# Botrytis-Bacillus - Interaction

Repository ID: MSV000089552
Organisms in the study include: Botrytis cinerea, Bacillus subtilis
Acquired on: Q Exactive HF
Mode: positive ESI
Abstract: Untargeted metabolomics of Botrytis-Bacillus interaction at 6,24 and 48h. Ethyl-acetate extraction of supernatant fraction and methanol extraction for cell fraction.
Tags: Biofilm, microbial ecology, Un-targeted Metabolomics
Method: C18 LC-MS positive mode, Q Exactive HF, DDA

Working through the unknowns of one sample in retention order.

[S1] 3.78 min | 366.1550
103.0393, 89 C4H7O3+
105.0700, 184 C8H9+
194.0976, 52 C14H12N+
194.1176, 999 C11H16NO2+
221.2712, 101
222.1123, 66 C12H16NO3+
240.1231, 597 C12H18NO4+
264.1391, 45
320.1489, 95
Annotation?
Ion C18H24NO7+, likely [M+H]+ of C18H23NO7; structure open. Class: Carboxylic acids and derivatives.

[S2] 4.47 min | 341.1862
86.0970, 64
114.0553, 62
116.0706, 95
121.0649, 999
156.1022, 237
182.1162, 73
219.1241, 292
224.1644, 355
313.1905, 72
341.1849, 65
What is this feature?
Candidate ion formulas, none certain: C20H25N2O3+, score 0.82. If right, neutral C20H24N2O3, [M+H]+. If C20H25N2O3+: fragments: 156.1022 C8H14NO2+, 121.0649 C8H9O+, 116.0706 C5H10NO2+, 114.0553 C5H8NO2+, 86.0970 C5H12N+.

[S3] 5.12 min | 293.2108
57.0705, 645 C4H9+
83.0859, 253 C6H11+
85.0289, 999 C4H5O2+
101.0238, 612 C4H5O3+
139.1118, 313 C9H15O+
175.1116, 460 C12H15O+
193.1225, 381 C12H17O2+
218.8019, 251
221.1174, 771 C13H17O3+ loss of C5H12
277.0967, 657
Identity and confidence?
Tentative composition C18H29O3+.

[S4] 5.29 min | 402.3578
74.0968, 188 C4H12N+
283.2629, 999 C18H35O2+
402.3551, 107 C23H48NO4+ precursor
Which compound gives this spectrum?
Tentative composition C23H48NO4+.
Possible structures (probability): 12-(oxan-2-yloxy)octadecanoic acid, CCCCCCC(CCCCCCCCCCC(=O)O)OC1CCCCO1 as [M+NH4]+ (14%); 2-hexadecanoyloxyethyl-bis(2-hydroxyethyl)-methylazanium, CCCCCCCCCCCCCCCC(=O)OCC[N+](C)(CCO)CCO as [M]+ (4%); other (82%)

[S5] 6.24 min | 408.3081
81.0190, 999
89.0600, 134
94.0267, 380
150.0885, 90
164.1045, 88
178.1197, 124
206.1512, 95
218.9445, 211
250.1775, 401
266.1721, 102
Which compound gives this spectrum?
Low-mass fragments fit 89.0600 C4H9O2+.

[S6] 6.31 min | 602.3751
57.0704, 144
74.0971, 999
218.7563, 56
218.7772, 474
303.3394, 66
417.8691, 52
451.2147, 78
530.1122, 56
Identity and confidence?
Low-mass fragments fit 74.0971 C4H12N+, 57.0704 C4H9+.
